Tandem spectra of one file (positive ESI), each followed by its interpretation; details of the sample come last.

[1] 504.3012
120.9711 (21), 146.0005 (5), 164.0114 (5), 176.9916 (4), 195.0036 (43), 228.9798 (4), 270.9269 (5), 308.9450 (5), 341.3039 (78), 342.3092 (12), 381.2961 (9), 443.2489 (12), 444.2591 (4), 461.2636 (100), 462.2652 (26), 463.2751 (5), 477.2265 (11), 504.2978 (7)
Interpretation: Tentatively the lipid LPE 18:0 (C23H48NO7P, [M+Na]+). This scan alone may not settle the call. RT 7.1 min.
Peak formulas, by exact mass: m/z 146.0005 C4H5NO3P+; m/z 195.0036 C3H9NaO6P+; m/z 461.2636 C21H43NaO7P+ (loss of C2H5N)

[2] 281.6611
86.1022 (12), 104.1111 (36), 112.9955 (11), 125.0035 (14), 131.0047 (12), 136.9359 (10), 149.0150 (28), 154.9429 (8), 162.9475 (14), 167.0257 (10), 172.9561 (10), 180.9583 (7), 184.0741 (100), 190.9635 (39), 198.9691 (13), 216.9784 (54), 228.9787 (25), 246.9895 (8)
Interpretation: Likely inorganic or metal-containing ion. This scan alone may not settle the call. RT 7.3 min.

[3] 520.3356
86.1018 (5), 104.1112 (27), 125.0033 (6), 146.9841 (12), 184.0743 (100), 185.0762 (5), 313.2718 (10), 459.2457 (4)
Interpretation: Tentatively the lipid LPC 18:2 (C26H50NO7P, [M+H]+). RT 6.5 min.
Peak formulas, by exact mass: m/z 146.9841 C4H4O4P+; m/z 184.0743 C5H15NO4P+

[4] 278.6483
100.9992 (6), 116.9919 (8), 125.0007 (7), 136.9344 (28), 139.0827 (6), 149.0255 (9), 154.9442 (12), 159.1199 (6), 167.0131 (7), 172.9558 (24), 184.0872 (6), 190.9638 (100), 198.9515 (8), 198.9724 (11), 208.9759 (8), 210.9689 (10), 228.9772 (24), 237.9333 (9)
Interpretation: Likely inorganic or metal-containing ion. RT 7.2 min.

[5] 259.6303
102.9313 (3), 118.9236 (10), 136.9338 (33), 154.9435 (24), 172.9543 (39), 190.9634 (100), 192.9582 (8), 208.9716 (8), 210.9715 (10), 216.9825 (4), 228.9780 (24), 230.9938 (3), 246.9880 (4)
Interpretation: Likely inorganic or metal-containing ion. RT 6.7 min.

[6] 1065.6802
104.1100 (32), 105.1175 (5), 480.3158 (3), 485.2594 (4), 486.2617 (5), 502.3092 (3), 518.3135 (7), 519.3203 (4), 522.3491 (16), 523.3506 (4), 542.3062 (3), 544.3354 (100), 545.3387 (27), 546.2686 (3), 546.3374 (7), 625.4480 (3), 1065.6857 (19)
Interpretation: The ion is C52H104N2NaO14P2+. Much of the strong signal is not assigned to this ion. RT 6.8 min.

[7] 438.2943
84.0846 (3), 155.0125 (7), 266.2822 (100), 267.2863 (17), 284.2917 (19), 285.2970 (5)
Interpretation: The ion is C21H45NO6P+. This scan alone may not settle the call. RT 6.7 min.

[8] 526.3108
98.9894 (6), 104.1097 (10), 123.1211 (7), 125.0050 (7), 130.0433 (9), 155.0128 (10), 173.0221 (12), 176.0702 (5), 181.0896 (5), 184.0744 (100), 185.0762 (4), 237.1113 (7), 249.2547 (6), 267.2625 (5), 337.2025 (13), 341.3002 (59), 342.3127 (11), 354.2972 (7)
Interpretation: Tentatively the lipid LPS 18:0 (C24H48NO9P, [M+H]+). This scan alone may not settle the call. RT 7.9 min.
Peak formulas, by exact mass: m/z 173.0221 C3H10O6P+; m/z 176.0702 C10H10NO2+; m/z 184.0744 C5H15NO4P+

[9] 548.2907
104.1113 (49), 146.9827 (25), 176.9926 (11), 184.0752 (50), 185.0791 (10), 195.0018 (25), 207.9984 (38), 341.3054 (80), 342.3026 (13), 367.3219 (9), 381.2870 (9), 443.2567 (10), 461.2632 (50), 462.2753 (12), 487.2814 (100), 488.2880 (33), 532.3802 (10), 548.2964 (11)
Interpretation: Tentatively the lipid LPS 18:0 (C24H48NO9P, [M+Na]+). RT 7.5 min.
Peak formulas, by exact mass: m/z 146.9827 C2H5NaO4P+; m/z 176.9926 C3H7NaO5P+; m/z 184.0752 C12H10NO+; m/z 207.9984 C3H8NNaO6P+; m/z 341.3054 C21H41O3+; m/z 367.3219 C23H43O3+; m/z 443.2567 C23H40O6P+; m/z 487.2814 C23H45NaO7P+ (loss of CH3NO2); m/z 548.2964 precursor

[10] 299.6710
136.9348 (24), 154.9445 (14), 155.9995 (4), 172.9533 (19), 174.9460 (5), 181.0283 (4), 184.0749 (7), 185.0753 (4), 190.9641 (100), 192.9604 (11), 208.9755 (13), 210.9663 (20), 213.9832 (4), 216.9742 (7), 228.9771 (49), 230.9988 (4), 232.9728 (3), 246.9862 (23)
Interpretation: Likely inorganic or metal-containing ion. RT 7.1 min.

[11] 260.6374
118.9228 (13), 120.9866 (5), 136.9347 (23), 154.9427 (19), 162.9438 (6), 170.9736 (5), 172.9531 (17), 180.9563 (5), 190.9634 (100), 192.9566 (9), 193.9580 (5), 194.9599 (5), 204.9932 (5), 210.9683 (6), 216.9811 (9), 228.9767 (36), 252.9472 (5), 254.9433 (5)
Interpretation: Likely inorganic or metal-containing ion. RT 7.2 min.

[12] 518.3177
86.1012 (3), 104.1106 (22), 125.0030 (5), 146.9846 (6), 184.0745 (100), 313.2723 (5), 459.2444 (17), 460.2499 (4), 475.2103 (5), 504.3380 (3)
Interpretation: The ion is C24H50NNaO7P+. This scan alone may not settle the call. RT 6.7 min.
Peak formulas, by exact mass: m/z 146.9846 C4H4O4P+

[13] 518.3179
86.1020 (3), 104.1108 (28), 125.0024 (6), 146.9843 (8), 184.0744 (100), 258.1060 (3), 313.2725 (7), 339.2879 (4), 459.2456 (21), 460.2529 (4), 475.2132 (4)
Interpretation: The ion is C24H50NNaO7P+. This scan alone may not settle the call. RT 6.8 min.
Peak formulas, by exact mass: m/z 146.9843 C4H4O4P+; m/z 339.2879 C19H40NaO3+

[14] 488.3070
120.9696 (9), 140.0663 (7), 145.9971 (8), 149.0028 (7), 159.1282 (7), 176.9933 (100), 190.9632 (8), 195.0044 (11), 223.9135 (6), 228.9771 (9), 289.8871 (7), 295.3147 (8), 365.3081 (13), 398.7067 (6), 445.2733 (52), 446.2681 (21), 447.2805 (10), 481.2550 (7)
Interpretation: Likely formula C23H48NO6P ([M+Na]+, ion C23H48NNaO6P+). RT 7.4 min.

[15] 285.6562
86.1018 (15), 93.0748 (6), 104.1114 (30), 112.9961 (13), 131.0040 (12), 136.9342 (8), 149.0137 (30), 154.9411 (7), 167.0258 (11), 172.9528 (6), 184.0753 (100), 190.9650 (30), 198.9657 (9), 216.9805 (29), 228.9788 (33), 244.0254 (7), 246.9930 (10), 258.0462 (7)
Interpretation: Likely inorganic or metal-containing ion. This scan alone may not settle the call. RT 6.6 min.

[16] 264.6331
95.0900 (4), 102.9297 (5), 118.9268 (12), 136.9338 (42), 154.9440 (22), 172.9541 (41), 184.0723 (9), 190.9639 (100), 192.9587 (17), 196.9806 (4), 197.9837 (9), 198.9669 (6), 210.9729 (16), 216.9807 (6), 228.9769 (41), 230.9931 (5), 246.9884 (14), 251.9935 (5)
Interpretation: Likely inorganic or metal-containing ion. RT 6.5 min.

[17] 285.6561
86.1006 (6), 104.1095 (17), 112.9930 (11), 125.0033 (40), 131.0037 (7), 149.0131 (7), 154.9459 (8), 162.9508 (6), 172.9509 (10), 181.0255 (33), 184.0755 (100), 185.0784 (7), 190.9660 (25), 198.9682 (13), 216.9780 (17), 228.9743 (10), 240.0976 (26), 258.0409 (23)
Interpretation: Likely inorganic or metal-containing ion. This scan alone may not settle the call. RT 6.5 min.

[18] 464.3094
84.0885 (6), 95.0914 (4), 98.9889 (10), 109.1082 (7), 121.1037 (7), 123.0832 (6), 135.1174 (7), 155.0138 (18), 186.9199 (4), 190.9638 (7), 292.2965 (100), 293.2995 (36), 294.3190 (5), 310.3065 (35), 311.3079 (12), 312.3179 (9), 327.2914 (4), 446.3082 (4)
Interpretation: The ion is C23H47NO6P+. This scan alone may not settle the call. RT 6.9 min.

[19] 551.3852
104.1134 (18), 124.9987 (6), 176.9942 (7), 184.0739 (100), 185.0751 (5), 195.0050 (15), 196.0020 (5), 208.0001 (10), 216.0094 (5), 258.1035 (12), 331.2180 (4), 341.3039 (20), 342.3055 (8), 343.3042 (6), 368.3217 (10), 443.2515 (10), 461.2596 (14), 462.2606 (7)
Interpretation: Likely the lipid LPC 20:1 (C28H56NO7P, [M+H]+). The selected precursor is its M+1 isotope peak. RT 7.4 min.

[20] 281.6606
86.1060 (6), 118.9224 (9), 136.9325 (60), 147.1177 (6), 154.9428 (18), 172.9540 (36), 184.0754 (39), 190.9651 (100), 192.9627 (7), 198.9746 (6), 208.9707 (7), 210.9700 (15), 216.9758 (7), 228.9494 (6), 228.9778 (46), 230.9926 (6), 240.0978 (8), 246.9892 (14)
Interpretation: Likely inorganic or metal-containing ion. RT 7.1 min.

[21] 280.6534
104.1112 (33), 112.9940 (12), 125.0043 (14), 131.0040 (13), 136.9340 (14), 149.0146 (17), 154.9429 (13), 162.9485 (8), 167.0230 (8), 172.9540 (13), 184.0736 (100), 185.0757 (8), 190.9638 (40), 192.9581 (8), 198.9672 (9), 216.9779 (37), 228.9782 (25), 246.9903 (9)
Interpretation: Likely inorganic or metal-containing ion. This scan alone may not settle the call. RT 6.7 min.

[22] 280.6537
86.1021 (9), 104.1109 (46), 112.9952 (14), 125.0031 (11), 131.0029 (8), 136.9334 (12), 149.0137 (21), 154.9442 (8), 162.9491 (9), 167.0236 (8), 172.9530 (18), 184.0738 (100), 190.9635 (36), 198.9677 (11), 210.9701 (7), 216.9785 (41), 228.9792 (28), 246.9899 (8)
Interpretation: Likely inorganic or metal-containing ion. This scan alone may not settle the call. RT 6.8 min.

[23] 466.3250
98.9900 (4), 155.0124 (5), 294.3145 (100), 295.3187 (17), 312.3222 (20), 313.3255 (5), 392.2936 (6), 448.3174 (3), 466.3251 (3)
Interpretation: The ion is C23H49NO6P+. This scan alone may not settle the call. RT 7.3 min.

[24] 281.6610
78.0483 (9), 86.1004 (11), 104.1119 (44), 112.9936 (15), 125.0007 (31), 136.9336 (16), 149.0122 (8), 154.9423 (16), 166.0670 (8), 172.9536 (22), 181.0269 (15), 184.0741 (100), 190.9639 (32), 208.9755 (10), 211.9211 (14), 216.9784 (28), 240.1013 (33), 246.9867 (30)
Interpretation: Likely inorganic or metal-containing ion. This scan alone may not settle the call. RT 7.1 min.

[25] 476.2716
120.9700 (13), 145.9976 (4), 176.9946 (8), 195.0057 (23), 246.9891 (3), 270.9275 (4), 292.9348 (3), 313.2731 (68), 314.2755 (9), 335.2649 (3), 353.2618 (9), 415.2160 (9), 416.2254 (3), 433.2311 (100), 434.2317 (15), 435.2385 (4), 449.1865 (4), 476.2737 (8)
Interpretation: Tentative composition C21H44NNaO7P+. This scan alone may not settle the call. RT 6.6 min.

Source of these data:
Organism: Mus musculus
Instrument: maXis 4G
Extract: methanol-water (7:3)
Treatment: PLT bile acid gavage
Material: blood
Dataset: Bile acids gavage experiment
